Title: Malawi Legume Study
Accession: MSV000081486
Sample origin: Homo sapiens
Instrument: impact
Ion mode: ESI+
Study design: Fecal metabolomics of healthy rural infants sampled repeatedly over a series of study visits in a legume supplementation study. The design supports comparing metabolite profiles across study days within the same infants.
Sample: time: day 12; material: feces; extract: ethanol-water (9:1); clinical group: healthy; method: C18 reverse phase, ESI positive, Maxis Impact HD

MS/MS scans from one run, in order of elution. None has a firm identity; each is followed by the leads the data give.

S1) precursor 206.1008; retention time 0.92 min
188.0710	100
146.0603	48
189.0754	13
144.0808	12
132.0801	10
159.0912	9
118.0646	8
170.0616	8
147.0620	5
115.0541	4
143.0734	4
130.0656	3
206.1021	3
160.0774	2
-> By mass alone: 144.0808 C10H10N+, 132.0801 C9H10N+, 118.0646 C8H8N+. No formula scored well. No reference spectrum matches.

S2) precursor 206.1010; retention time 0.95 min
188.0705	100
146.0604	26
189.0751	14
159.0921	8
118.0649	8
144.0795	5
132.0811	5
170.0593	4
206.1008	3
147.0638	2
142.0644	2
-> By mass alone: 132.0811 C9H10N+, 118.0649 C8H8N+. No formula scored well. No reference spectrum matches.

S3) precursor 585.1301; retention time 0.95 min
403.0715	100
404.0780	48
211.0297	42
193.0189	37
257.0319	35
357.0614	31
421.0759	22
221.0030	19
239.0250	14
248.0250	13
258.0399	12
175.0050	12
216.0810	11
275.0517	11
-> No formula scored well. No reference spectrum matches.

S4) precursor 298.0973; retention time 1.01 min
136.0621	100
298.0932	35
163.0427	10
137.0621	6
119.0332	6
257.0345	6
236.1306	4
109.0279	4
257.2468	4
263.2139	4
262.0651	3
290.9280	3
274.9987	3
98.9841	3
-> [M+H]+ of C11H15N5O3S; best candidate, uncertain: 5'-methylthioadenosine, CSCC1OC(n2cnc3c(N)ncnc32)C(O)C1O. This scan alone may not settle the call.
Possible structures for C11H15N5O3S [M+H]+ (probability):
5'-methylthioadenosine, CSCC1OC(n2cnc3c(N)ncnc32)C(O)C1O: 0.52
CSC1C(O)C(CO)OC1n1cnc2c(N)ncnc21: 0.11
CC1(n2cnc3c(N)ncnc32)OC(CO)C(O)C1S: 0.04
not listed: 0.33
Peak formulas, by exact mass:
109.0279: C6H5O2+
136.0621: C5H6N5+
137.0621: C5H13O2S+
163.0427: C6H11O3S+
298.0932: C11H16N5O3S+ precursor

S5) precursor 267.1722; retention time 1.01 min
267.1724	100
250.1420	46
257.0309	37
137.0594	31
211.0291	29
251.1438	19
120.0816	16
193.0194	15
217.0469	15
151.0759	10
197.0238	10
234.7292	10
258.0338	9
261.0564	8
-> By mass alone: 151.0759 C9H11O2+, 120.0816 C8H10N+. No formula scored well. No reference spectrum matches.

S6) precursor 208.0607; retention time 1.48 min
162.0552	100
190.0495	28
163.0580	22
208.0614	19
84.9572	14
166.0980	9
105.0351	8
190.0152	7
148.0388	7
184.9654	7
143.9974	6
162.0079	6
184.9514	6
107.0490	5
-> C10H10NO4+; most likely C10H9NO4 as [M+H]+. No structure assigned.
Peak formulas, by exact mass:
107.0490: C7H7O+
148.0388: C8H6NO2+ (C2H4O2 lost)
162.0552: C9H8NO2+ (CH2O2 lost)
190.0495: C10H8NO3+ (H2O lost)
208.0614: C10H10NO4+ precursor

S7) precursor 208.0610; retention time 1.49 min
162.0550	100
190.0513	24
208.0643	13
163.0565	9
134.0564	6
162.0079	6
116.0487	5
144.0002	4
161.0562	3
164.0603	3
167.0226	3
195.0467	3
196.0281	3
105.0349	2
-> C10H10NO4+; most likely C10H9NO4 as [M+H]+. No structure assigned. This scan alone may not settle the call.
Peak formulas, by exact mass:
116.0487: C8H6N+ (C2H4O4 lost)
162.0550: C9H8NO2+ (CH2O2 lost)

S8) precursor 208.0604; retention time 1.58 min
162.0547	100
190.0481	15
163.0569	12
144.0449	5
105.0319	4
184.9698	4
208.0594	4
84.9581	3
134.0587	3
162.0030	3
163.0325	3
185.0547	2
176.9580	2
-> C10H10NO4+; most likely C10H9NO4 as [M+H]+. No structure assigned. This scan alone may not settle the call.
Possible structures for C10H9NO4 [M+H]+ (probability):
2-(6-hydroxy-2-oxo-1,3-dihydroindol-3-yl)acetic acid, O=C(O)CC1C(=O)Nc2cc(O)ccc21: 0.07
2-(7-hydroxy-2-oxo-1,3-dihydroindol-3-yl)acetic acid, O=C(O)CC1C(=O)Nc2c(O)cccc21: 0.06
2-(5-hydroxy-2-oxo-1,3-dihydroindol-3-yl)acetic acid, O=C(O)CC1C(=O)Nc2ccc(O)cc21 (in silico): 0.04
not listed: 0.83
Peak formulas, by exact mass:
144.0449: C9H6NO+ (CH2O2 + H2O lost)
162.0547: C9H8NO2+ (CH2O2 lost)
208.0594: C10H10NO4+ precursor

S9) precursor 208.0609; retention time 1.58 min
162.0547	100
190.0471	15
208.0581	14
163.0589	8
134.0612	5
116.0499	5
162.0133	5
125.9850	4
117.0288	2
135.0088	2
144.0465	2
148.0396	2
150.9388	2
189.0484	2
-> C10H10NO4+; most likely C10H9NO4 as [M+H]+. No structure assigned. This scan alone may not settle the call.
Peak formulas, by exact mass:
116.0499: C8H6N+ (C2H4O4 lost)
162.0547: C9H8NO2+ (CH2O2 lost)
208.0581: C10H10NO4+ precursor

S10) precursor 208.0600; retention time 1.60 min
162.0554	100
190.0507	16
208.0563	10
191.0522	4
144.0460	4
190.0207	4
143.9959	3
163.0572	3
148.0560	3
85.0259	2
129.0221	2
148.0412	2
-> C10H10NO4+; most likely C10H9NO4 as [M+H]+. No structure assigned. This scan alone may not settle the call.
Peak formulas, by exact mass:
162.0554: C9H8NO2+ (CH2O2 lost)
190.0507: C10H8NO3+ (H2O lost)

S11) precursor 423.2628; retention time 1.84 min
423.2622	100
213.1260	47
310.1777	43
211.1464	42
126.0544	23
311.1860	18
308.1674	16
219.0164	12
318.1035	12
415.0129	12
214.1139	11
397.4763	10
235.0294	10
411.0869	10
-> The ion is C21H35N4O5+. This scan alone may not settle the call.

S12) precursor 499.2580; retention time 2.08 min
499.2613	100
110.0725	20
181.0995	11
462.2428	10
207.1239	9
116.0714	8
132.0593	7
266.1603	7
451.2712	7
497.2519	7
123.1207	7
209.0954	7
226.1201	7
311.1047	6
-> By mass alone: 116.0714 C5H10NO2+. No formula scored well. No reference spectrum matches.

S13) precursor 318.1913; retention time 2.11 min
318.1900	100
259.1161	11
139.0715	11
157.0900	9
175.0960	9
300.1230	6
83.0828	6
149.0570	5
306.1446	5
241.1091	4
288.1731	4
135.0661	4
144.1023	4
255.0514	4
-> C15H28NO6+; most likely C15H27NO6 as [M+H]+. No structure assigned.

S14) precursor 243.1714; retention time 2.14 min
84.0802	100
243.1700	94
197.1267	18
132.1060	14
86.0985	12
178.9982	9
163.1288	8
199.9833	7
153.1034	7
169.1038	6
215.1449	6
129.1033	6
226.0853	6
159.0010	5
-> C12H23N2O3+; most likely C12H22N2O3 as [M+H]+. No structure assigned. Class: Carboxylic acids and derivatives.
Peak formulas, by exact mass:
84.0802: C5H10N+
243.1700: C12H23N2O3+ precursor

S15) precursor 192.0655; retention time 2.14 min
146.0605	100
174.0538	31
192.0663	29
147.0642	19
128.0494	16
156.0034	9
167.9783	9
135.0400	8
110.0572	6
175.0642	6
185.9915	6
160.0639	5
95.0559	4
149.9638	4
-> [M+H]+ of C10H9NO3; best candidate, uncertain: (2-oxo-2,3-dihydro-1H-indol-3-yl)acetic acid, O=C(O)CC1C(O)=Nc2ccccc21. This scan alone may not settle the call.
Possible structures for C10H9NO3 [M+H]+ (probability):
(2-oxo-2,3-dihydro-1H-indol-3-yl)acetic acid, O=C(O)CC1C(O)=Nc2ccccc21: 0.57
5-hydroxyindole-3-acetic acid, O=C(O)Cc1c[nH]c2ccc(O)cc12: 0.04
not listed: 0.39
Peak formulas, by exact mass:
128.0494: C9H6N+ (CH2O2 + H2O lost)
146.0605: C9H8NO+ (CH2O2 lost)
174.0538: C10H8NO2+ (H2O lost)
192.0663: C10H10NO3+ precursor
